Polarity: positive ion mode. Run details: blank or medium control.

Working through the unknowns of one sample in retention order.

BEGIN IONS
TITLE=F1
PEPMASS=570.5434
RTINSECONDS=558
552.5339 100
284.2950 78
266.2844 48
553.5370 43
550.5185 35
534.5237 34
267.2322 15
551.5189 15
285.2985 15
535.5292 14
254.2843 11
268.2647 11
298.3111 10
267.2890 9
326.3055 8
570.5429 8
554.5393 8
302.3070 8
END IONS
Tentatively the lipid Cer 35:0;O3 (C35H71NO4, [M+H]+). (p = 0.51).
Fragment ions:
  254.2843 C17H36N+
  266.2844 C18H36N+
  267.2322 C17H31O2+
  268.2647 C17H34NO+
  284.2950 C18H38NO+
  298.3111 C19H40NO+
  302.3070 C18H40NO2+
  326.3055 C20H40NO2+
  534.5237 C35H68NO2+
  552.5339 C35H70NO3+
  570.5429 C35H72NO4+ precursor

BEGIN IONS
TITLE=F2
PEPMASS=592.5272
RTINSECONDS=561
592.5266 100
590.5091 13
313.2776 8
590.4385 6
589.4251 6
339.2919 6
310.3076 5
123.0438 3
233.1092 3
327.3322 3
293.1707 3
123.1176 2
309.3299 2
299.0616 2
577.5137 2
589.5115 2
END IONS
Composition C35H71NNaO4+; not identified further. Another ion of the same compound would help confirm this.

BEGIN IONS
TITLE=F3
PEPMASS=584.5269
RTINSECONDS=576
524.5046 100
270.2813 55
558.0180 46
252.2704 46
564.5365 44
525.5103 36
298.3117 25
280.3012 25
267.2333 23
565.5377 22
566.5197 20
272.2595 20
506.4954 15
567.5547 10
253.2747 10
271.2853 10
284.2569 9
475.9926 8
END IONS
Ion formula probably C35H70NO5+. (p = 0.56).
Fragment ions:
  252.2704 C17H34N+
  267.2333 C17H31O2+
  270.2813 C17H36NO+
  272.2595 C16H34NO2+
  280.3012 C19H38N+
  284.2569 C17H34NO2+
  298.3117 C19H40NO+
  506.4954 C33H64NO2+
  524.5046 C33H66NO3+

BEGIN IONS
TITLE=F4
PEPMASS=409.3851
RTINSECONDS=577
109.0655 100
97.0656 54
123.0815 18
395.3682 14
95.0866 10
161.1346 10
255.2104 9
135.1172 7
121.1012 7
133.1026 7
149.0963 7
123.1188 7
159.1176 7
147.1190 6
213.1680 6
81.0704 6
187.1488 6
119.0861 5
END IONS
Low-mass fragments fit 159.1176 C12H15+, 135.1172 C10H15+, 123.0815 C8H11O+, 121.1012 C9H13+, 119.0861 C9H11+, 97.0656 C6H9O+, 95.0866 C7H11+, 81.0704 C6H9+.

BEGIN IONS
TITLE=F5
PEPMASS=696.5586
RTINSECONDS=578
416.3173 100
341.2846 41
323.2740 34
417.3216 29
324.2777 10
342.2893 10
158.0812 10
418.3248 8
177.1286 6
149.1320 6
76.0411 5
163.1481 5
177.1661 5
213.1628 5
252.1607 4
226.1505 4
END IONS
Tentatively CCCCCC=CCC=CCCCCCCCC(=O)OC1CCC2(C)C(CCC3C2CCC2(C)C(C(C)CCC(=O)NCC(=O)O)CCC32)C1 or a related isomer (C44H73NO5, [M+H]+). Class: Steroids and steroid derivatives. (p = 0.68).
Fragment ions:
  149.1320 C11H17+
  158.0812 C7H12NO3+
  163.1481 C12H19+
  177.1286 C12H17O+
  213.1628 C16H21+
  252.1607 C14H22NO3+
  323.2740 C24H35+
  341.2846 C24H37O+
  416.3173 C26H42NO3+
Structure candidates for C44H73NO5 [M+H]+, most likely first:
  CCCCCC=CCC=CCCCCCCCC(=O)OC1CCC2(C)C(CCC3C2CCC2(C)C(C(C)CCC(=O)NCC(=O)O)CCC32)C1 (68%)
  something else (32%)
